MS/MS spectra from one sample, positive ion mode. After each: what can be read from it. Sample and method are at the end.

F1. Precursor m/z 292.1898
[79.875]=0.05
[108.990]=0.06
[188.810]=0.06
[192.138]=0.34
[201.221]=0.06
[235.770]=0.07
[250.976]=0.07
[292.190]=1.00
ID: Ion C17H26NO3+, likely [M+H]+ of C17H25NO3; structure open. Elutes at 175 s.

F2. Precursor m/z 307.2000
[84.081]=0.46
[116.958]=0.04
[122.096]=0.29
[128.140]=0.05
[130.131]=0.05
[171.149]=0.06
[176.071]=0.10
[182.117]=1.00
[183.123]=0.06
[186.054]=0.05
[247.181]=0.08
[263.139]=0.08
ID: Ion formula probably C17H27N2O3+. This scan alone may not settle the call. Estimated probability 0.59. Elutes at 129 s.
Fragment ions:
263.139 = C14H19N2O3+ (loss of C3H8)
247.181 = C15H23N2O+ (loss of C2H4O2)
182.117 = C10H16NO2+
176.071 = C10H10NO2+
171.149 = C9H19N2O+
122.096 = C8H12N+
84.081 = C5H10N+

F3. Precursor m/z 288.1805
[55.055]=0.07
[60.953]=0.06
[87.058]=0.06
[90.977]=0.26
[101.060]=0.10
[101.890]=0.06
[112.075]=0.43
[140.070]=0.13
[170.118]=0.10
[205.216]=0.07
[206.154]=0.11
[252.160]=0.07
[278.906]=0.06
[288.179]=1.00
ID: Precursor loses 2 H2O to 252.160. Fragments with one fitting formula: 170.118 C9H16NO2+, 140.070 C7H10NO2+, 112.075 C6H10NO+, 101.060 C5H9O2+, 55.055 C4H7+. No formula scored well. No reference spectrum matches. Elutes at 124 s.

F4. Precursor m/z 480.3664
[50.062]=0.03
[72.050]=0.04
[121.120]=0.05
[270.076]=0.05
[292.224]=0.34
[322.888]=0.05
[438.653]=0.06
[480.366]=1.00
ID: Ion formula C26H51NNaO5+; adduct and structure open. This scan alone may not settle the call. Estimated probability 0.96. Elutes at 443 s.
Fragment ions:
480.366 = C26H51NNaO5+ (precursor)
292.224 = C16H31NNaO2+

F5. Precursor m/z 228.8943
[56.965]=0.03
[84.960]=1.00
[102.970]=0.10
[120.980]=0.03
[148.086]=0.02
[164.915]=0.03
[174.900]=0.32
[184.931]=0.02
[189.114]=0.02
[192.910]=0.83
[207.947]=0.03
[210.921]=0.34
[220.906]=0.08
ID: Likely inorganic or metal-containing ion. Estimated probability 0.80. Elutes at 722 s.

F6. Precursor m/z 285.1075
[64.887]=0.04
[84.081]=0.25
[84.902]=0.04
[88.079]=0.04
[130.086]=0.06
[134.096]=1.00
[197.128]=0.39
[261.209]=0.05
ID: Candidate ion formulas, none certain: C12H17N2O6+ (score 0.79, explains 74%). Top candidate: [M+H]+ of C12H16N2O6. Assuming C12H17N2O6+: fragment formulas: 197.128 C10H17N2O2+, 134.096 C9H12N+, 130.086 C6H12NO2+, 84.081 C5H10N+. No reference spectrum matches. Elutes at 114 s.

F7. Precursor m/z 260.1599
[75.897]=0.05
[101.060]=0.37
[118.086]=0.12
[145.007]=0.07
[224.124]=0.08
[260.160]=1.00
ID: Ion formula probably C11H22N3O4+. Likely class: Carboxylic acids and derivatives. Estimated probability 0.71. Elutes at 46 s.
Fragment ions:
260.160 = C11H22N3O4+ (precursor)
118.086 = C5H12NO2+
101.060 = C5H9O2+

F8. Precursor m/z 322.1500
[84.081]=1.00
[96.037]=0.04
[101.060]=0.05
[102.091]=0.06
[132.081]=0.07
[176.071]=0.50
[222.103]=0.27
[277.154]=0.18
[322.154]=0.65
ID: Fragments with one fitting formula: 102.091 C5H12NO+, 101.060 C5H9O2+, 84.081 C5H10N+. Commonly read as 84.081 (lysine or pipecolate immonium), though other structures fit. Candidate ion formulas, none certain: C13H24NO8+ (score 0.13, explains 68%). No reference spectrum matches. Elutes at 159 s.

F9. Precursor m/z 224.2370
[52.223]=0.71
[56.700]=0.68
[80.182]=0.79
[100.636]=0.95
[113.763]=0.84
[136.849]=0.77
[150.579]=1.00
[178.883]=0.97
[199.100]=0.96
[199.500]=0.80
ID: Ion formula probably C15H30N+. Much of the strong signal is not assigned to this ion. Elutes at 571 s.

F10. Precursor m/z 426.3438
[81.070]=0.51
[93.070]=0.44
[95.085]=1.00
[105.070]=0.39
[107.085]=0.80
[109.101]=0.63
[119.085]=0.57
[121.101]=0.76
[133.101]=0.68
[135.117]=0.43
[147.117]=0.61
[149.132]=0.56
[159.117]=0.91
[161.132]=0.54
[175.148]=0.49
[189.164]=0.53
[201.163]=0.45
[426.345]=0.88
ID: Ion formula C29H45O2+; adduct and structure open. What was isolated is the M+1 isotope of that ion. Estimated probability 0.91. Elutes at 327 s.

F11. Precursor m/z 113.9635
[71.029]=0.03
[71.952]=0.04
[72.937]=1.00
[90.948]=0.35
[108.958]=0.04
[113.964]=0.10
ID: Likely iron adduct ion: FeC2H4NO+. Estimated probability 0.97. Elutes at 384 s.

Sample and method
Organism: Rattus
MS platform: Q Exactive
Preparation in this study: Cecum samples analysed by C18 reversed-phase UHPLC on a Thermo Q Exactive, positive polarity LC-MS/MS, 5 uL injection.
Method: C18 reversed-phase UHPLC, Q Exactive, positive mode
Material: cecum
Data set: SEED - Rat Cecum
Accession: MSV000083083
